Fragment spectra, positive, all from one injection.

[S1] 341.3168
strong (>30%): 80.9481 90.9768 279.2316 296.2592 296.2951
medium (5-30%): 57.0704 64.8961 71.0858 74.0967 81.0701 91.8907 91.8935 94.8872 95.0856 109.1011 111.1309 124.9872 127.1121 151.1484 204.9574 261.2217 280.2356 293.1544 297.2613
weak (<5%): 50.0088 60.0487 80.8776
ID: Tentative composition C20H41N2O2+. Another ion of the same compound would help confirm this. Much of the strong signal is not assigned to this ion. Observed at 5.3 min.

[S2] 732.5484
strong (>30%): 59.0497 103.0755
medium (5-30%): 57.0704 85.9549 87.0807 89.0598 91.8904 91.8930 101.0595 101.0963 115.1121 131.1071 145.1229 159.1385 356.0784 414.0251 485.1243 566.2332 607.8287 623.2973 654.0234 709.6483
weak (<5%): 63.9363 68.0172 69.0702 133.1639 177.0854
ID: C36H78NO13+; most likely C36H74O13 as [M+NH4]+. No structure assigned. Class: Organooxygen compounds. Observed at 5.3 min.
Peak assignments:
159.1385 C9H19O2+
145.1229 C8H17O2+
131.1071 C7H15O2+
115.1121 C7H15O+
103.0755 C5H11O2+
101.0963 C6H13O+
101.0595 C5H9O2+
89.0598 C4H9O2+
87.0807 C5H11O+
69.0702 C5H9+
59.0497 C3H7O+
57.0704 C4H9+

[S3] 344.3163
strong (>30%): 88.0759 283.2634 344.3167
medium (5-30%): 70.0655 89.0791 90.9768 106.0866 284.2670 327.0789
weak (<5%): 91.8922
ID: [M+H]+ of C20H41NO3; a weak lead is N,N-bis(2-hydroxyethyl)hexadecanamide, CCCCCCCCCCCCCCCC(=O)N(CCO)CCO or something close to it. Class: Fatty Acyls. Observed at 5.4 min.
Possible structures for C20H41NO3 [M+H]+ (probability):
N,N-bis(2-hydroxyethyl)hexadecanamide, CCCCCCCCCCCCCCCC(=O)N(CCO)CCO, p=0.64
2-(2-hydroxyethylamino)ethyl hexadecanoate, CCCCCCCCCCCCCCCC(=O)OCCNCCO (in silico), p=0.04
something else, p=0.32
Peak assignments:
344.3167 C20H42NO3+ (precursor)
283.2634 C18H35O2+ (C2H7NO lost)
106.0866 C4H12NO2+
88.0759 C4H10NO+
70.0655 C4H8N+

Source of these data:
Organism: Homo sapiens
Acquired on: Q Exactive
Material: serum
Dataset: U19 T1000 Serum Untargeted Metabolomics
